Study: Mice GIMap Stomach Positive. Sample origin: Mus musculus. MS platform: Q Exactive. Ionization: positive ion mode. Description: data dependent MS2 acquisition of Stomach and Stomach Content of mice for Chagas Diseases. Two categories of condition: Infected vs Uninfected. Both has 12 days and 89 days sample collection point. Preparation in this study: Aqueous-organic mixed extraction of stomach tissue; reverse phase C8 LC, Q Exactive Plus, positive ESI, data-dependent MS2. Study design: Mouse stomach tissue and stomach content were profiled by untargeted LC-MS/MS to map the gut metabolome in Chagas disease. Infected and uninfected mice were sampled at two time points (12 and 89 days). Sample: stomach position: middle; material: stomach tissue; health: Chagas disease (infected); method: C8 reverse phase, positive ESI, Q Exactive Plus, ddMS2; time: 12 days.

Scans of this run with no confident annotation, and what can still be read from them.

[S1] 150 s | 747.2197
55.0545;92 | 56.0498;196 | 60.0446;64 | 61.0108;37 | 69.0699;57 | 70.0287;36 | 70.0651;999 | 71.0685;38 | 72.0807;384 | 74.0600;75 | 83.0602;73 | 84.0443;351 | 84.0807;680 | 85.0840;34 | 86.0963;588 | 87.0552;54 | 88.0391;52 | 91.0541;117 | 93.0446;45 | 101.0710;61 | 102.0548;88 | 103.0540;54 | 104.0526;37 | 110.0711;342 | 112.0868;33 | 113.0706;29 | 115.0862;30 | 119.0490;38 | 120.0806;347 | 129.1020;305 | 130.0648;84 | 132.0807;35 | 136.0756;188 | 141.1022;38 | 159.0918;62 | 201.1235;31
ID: Small ions: 159.0918 C10H11N2+, 136.0756 C8H10NO+, 130.0648 C9H8N+, 129.1020 C6H13N2O+, 120.0806 C8H10N+, 110.0711 C5H8N3+, 103.0540 C8H7+, 102.0548 C4H8NO2+, 101.0710 C4H9N2O+, 91.0541 C7H7+, 88.0391 C3H6NO2+, 87.0552 C3H7N2O+, 86.0963 C5H12N+, 84.0807 C5H10N+, 84.0443 C4H6NO+, 83.0602 C4H7N2+, 74.0600 C3H8NO+, 72.0807 C4H10N+, 70.0651 C4H8N+, 69.0699 C5H9+, 60.0446 C2H6NO+, 56.0498 C3H6N+, 55.0545 C4H7+. Often a marker: 136.0756 (tyrosine immonium), 120.0806 (phenylalanine immonium), 110.0711 (histidine immonium); isomers are possible. Formula candidates: C29H39N4O19+ (score 0.13, explains 100%). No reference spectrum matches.

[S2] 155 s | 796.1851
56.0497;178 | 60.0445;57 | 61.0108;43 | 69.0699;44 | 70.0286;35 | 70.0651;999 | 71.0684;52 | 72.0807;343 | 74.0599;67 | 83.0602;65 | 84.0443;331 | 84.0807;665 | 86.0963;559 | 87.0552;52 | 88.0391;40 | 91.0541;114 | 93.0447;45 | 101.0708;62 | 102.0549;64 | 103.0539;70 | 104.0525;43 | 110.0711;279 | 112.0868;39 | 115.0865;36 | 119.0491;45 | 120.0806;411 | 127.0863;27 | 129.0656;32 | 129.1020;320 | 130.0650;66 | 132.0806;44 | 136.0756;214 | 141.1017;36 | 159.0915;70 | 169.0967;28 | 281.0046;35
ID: Small ions: 159.0915 C10H11N2+, 136.0756 C8H10NO+, 130.0650 C9H8N+, 129.1020 C6H13N2O+, 120.0806 C8H10N+, 110.0711 C5H8N3+, 103.0539 C8H7+, 102.0549 C4H8NO2+, 101.0708 C4H9N2O+, 91.0541 C7H7+, 87.0552 C3H7N2O+, 86.0963 C5H12N+, 84.0807 C5H10N+, 84.0443 C4H6NO+, 83.0602 C4H7N2+, 74.0599 C3H8NO+, 72.0807 C4H10N+, 70.0651 C4H8N+, 60.0445 C2H6NO+, 56.0497 C3H6N+. Often a marker: 136.0756 (tyrosine immonium), 120.0806 (phenylalanine immonium), 110.0711 (histidine immonium); isomers are possible. No confident formula. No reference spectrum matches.

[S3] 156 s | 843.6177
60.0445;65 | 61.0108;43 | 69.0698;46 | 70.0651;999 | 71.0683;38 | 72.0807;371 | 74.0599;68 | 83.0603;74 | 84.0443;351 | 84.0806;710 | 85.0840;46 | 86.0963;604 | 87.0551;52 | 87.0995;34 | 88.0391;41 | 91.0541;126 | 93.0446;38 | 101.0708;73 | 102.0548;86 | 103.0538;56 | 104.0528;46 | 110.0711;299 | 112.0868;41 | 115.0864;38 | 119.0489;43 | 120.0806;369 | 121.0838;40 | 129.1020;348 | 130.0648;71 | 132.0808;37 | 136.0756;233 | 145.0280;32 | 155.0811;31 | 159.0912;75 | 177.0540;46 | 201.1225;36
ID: Small ions: 159.0912 C10H11N2+, 136.0756 C8H10NO+, 130.0648 C9H8N+, 129.1020 C6H13N2O+, 120.0806 C8H10N+, 110.0711 C5H8N3+, 103.0538 C8H7+, 102.0548 C4H8NO2+, 101.0708 C4H9N2O+, 91.0541 C7H7+, 87.0551 C3H7N2O+, 86.0963 C5H12N+, 84.0806 C5H10N+, 84.0443 C4H6NO+, 83.0603 C4H7N2+, 74.0599 C3H8NO+, 72.0807 C4H10N+, 70.0651 C4H8N+, 60.0445 C2H6NO+. Often a marker: 136.0756 (tyrosine immonium), 120.0806 (phenylalanine immonium), 110.0711 (histidine immonium); isomers are possible. No confident formula. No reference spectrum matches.
